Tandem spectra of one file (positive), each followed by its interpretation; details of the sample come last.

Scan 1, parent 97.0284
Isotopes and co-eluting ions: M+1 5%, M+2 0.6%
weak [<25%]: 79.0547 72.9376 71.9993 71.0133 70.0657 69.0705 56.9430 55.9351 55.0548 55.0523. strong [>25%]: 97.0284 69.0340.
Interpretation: Ion C5H5O2+, likely [M+H]+ of C5H4O2; structure open. Retention 2.1 min. Collision energy 30.
Chance of each structure for C5H4O2 [M+H]+: 4-Pyrone, O=c1ccocc1: 13%; Furfural, O=Cc1ccco1: 13%; 2-Pyrone, O=c1cccco1: 5%; 3-Furaldehyde, O=Cc1ccoc1: 4%; none of these: 65%

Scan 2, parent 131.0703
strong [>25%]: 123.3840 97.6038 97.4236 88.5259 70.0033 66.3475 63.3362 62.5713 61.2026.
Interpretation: Best ion formula, uncertain: C6H11O3+. This scan alone may not settle the call. Much of the strong signal is not assigned to this ion. The spectrum may be mixed. Retention 2.2 min. Collision energy 30.

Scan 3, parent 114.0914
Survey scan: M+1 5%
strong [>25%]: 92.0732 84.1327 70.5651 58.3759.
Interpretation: Best ion formula, uncertain: C6H12NO+. This scan alone may not settle the call. Much of the strong signal is not assigned to this ion. Retention 2.2 min. Collision energy 30.

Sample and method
Acquired on: Thermo Scientific Q Exactive Plus
